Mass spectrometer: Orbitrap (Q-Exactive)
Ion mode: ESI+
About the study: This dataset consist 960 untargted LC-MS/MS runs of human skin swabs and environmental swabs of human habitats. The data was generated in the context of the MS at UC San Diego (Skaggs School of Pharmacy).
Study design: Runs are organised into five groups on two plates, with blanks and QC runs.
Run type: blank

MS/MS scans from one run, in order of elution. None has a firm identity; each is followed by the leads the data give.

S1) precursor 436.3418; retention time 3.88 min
	{279.1629, 2}
	{167.0338, 18} (C8H7O4+)
	{150.0267, 11}
	{149.0232, 100} (C8H5O3+)
ID: Ion C26H46NO4+, likely [M+NH4]+ of C26H42O4; structure open. Class: Benzene and substituted derivatives. Confidence 0.84.
Possible structures for C26H42O4 [M+NH4]+ (probability): Dinonyl phthalate, CCCCCCCCCOC(=O)c1ccccc1C(=O)OCCCCCCCCC 0.10; dinonan-2-yl benzene-1,3-dicarboxylate, CCCCCCCC(C)OC(=O)c1cccc(C(=O)OC(C)CCCCCCC)c1 0.03; Di(2,6-dimethyl-4-heptyl) phthalate, CC(C)CC(CC(C)C)OC(=O)c1ccccc1C(=O)OC(CC(C)C)CC(C)C 0.03; something else 0.84

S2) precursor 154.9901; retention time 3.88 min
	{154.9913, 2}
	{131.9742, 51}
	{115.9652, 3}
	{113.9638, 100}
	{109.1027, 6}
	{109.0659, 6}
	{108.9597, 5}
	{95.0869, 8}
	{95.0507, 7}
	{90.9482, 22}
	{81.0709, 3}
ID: Likely iron adduct ion: FeC4H7N2O+. Confidence 0.92.

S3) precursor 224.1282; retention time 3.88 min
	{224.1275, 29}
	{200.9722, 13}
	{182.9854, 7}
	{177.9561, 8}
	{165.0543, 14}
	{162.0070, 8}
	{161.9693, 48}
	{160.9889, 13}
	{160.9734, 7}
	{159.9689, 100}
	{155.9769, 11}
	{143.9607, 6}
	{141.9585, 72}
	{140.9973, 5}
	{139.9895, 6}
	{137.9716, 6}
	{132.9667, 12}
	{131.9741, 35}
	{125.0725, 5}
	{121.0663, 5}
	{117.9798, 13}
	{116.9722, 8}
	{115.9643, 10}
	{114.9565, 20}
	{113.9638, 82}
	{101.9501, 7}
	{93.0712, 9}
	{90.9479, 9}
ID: Best ion formula, uncertain: C12H18NO3+. This spectrum alone may not be enough to confirm it. Some main peaks are unassigned, so the spectrum may be mixed.

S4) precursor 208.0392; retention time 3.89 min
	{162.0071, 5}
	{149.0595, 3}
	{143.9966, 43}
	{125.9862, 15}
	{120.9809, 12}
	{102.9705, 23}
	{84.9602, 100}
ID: Likely calcium adduct ion: CaC7H10N3O2+. Confidence 0.80.

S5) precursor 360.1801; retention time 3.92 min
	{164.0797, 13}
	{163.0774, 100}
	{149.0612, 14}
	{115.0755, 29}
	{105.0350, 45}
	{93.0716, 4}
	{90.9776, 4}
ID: Composition C20H26NO5+; not identified further. A better scan would help confirm this. Some main peaks are unassigned, so the spectrum may be mixed.

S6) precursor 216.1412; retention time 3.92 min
	{216.1413, 100} (C11H22NOS+ precursor)
	{201.1155, 3}
	{181.0886, 2}
	{177.1499, 2}
	{176.1467, 12}
	{171.1491, 15}
	{157.0275, 4}
	{155.1442, 3} (C10H19O+ (CH3NS lost))
	{155.1084, 2}
	{151.9396, 2}
	{136.9771, 2}
	{130.0321, 19} (C5H8NOS+ (C6H14 lost))
	{119.0864, 2} (C9H11+ (C2H11NOS lost))
	{107.0871, 2}
	{95.0863, 6} (C7H11+)
	{93.0709, 2} (C7H9+)
	{92.0540, 10} (C3H10NS+)
	{89.0720, 2}
	{87.0450, 2}
	{83.0865, 2} (C6H11+)
	{81.0711, 2}
	{80.9491, 4}
ID: Best ion formula, uncertain: C11H22NOS+. Confidence 0.58.

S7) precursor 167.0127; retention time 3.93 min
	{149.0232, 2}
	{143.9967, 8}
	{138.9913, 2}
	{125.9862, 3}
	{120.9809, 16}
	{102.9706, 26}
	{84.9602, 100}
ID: Reads as inorganic or metal-containing ion. Confidence 0.80.

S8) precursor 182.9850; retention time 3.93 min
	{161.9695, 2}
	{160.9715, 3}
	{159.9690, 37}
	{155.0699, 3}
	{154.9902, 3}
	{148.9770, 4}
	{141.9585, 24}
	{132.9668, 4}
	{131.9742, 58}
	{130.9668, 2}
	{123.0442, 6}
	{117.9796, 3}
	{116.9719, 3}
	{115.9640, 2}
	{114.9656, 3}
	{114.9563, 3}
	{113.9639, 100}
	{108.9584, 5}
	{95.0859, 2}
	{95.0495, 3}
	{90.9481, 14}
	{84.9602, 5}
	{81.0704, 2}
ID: Reads as inorganic or metal-containing ion. Confidence 0.80.

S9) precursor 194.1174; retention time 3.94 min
	{194.1174, 100} (C11H16NO2+ precursor)
	{172.9800, 2}
	{167.9742, 2}
	{163.0389, 4}
	{149.9615, 3}
	{138.0679, 2}
	{136.0473, 4}
	{135.0440, 47} (C8H7O2+ (C3H9N lost))
	{133.0860, 3}
	{131.9742, 8}
	{131.9528, 2}
	{113.9638, 12}
	{109.9601, 2}
	{107.0506, 3}
	{93.0712, 1}
	{89.0601, 12}
	{84.9609, 1}
ID: Composition C11H16NO2+; not identified further. A better scan would help confirm this. Confidence 0.97.

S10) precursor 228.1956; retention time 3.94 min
	{228.1981, 24} (C13H26NO2+ precursor)
	{212.0654, 51}
	{195.1407, 11}
	{193.1586, 32} (C13H21O+ (H2O + NH3 lost))
	{181.9533, 22}
	{176.1540, 12}
	{175.1480, 66} (C13H19+ (2 H2O + NH3 lost))
	{163.9648, 50}
	{163.9427, 18}
	{151.1498, 14}
	{149.1342, 12}
	{135.1174, 7} (C10H15+ (C3H11NO2 lost))
	{134.9634, 10}
	{133.1013, 27} (C10H13+ (C3H13NO2 lost))
	{123.1182, 11}
	{121.1024, 12} (C9H13+)
	{119.0856, 20} (C9H11+)
	{116.9531, 18}
	{111.0821, 16}
	{109.1015, 68} (C8H13+)
	{107.0869, 12}
	{97.1027, 27}
	{97.0656, 10} (C6H9O+)
	{95.0859, 100} (C7H11+)
	{93.0712, 15}
	{85.0660, 7} (C5H9O+)
	{83.0861, 35} (C6H11+)
	{81.0704, 38} (C6H9+)
ID: Composition C13H26NO2+; not identified further. A better scan would help confirm this. Confidence 0.97.

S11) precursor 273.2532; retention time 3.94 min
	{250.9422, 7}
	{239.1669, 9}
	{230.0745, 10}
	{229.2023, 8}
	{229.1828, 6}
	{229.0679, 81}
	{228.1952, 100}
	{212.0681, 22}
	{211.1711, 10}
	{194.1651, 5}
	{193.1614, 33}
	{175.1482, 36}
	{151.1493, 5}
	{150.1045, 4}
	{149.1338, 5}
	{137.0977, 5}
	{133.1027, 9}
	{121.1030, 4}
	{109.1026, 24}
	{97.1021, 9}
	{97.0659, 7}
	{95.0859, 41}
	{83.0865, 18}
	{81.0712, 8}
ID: Best ion formula, uncertain: C15H33N2O2+.

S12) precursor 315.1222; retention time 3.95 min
	{158.1558, 2}
	{150.0631, 12}
	{149.0596, 100} (C9H9O2+)
	{105.0338, 15} (C7H5O+)
ID: Likely Diethylene glycol dibenzoate, O=C(OCCOCCOC(=O)c1ccccc1)c1ccccc1 or a close isomer (C18H18O5, [M+H]+). Confidence 0.89.
Possible structures for C18H18O5 [M+H]+ (probability): Diethylene glycol dibenzoate, O=C(OCCOCCOC(=O)c1ccccc1)c1ccccc1 0.42; something else 0.58

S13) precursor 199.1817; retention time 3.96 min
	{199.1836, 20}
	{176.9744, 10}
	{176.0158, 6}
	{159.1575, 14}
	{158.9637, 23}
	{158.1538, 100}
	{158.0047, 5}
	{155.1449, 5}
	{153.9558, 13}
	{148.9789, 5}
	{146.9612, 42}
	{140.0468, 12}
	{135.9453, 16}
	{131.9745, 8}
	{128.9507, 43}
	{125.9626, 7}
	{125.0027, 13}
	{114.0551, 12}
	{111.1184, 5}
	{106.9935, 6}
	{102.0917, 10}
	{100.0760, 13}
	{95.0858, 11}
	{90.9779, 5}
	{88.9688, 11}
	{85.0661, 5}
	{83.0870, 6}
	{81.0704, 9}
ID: Small ions: 102.0917 C5H12NO+, 100.0760 C5H10NO+, 95.0858 C7H11+, 81.0704 C6H9+.

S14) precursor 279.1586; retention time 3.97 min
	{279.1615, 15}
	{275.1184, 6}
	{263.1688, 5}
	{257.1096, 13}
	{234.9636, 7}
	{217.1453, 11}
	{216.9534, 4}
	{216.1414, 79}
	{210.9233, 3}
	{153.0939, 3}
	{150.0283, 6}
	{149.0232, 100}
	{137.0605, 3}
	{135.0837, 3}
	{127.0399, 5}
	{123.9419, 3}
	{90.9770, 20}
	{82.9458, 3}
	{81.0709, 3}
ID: Composition C16H23O4+; not identified further. A better scan would help confirm this.

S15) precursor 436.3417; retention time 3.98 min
	{167.0338, 18} (C8H7O4+)
	{150.0265, 10}
	{149.0232, 100} (C8H5O3+)
ID: Ion C26H46NO4+, likely [M+NH4]+ of C26H42O4; structure open. Class: Benzene and substituted derivatives. Confidence 0.84.
Possible structures for C26H42O4 [M+NH4]+ (probability): Dinonyl phthalate, CCCCCCCCCOC(=O)c1ccccc1C(=O)OCCCCCCCCC 0.10; dinonan-2-yl benzene-1,3-dicarboxylate, CCCCCCCC(C)OC(=O)c1cccc(C(=O)OC(C)CCCCCCC)c1 0.03; Di(2,6-dimethyl-4-heptyl) phthalate, CC(C)CC(CC(C)C)OC(=O)c1ccccc1C(=O)OC(CC(C)C)CC(C)C 0.03; something else 0.84

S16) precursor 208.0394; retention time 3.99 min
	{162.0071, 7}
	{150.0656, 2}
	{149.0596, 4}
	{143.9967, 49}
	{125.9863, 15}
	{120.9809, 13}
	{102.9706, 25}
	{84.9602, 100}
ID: Likely calcium adduct ion: CaC7H10N3O2+. Confidence 0.80.

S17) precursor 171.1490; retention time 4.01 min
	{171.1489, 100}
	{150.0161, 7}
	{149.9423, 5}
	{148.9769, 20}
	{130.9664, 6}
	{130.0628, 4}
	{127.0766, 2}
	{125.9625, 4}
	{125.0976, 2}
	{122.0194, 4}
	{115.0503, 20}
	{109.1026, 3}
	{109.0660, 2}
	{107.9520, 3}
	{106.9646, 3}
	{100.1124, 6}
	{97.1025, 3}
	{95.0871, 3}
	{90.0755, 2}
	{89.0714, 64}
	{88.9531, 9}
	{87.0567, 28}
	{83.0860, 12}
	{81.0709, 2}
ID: Ion C9H19N2O+, likely [M+H]+ of C9H18N2O; structure open.

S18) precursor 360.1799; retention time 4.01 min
	{163.0751, 100} (C10H11O2+)
	{149.0608, 7} (C9H9O2+)
	{109.1024, 6} (C8H13+)
	{105.0350, 33}
	{104.1320, 4}
	{78.9568, 3}
ID: [M+NH4]+ of C20H22O5; best candidate, uncertain: Di(propylene glycol) dibenzoate, CC(COCC(C)OC(=O)c1ccccc1)OC(=O)c1ccccc1. Class: Benzene and substituted derivatives. Confidence 0.62.
Possible structures for C20H22O5 [M+NH4]+ (probability): Di(propylene glycol) dibenzoate, CC(COCC(C)OC(=O)c1ccccc1)OC(=O)c1ccccc1 0.62; 2-(2-benzoyloxypropoxy)propyl benzoate, CC(COC(=O)c1ccccc1)OCC(C)OC(=O)c1ccccc1 0.14; 2-(1-benzoyloxypropan-2-yloxy)propyl benzoate, CC(COC(=O)c1ccccc1)OC(C)COC(=O)c1ccccc1 0.06; 3-(3-benzoyloxypropoxy)propyl benzoate, O=C(OCCCOCCCOC(=O)c1ccccc1)c1ccccc1 0.04; something else 0.14

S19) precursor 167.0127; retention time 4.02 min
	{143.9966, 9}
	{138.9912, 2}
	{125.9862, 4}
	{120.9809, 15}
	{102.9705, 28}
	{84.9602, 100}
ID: Reads as inorganic or metal-containing ion. Confidence 0.80.
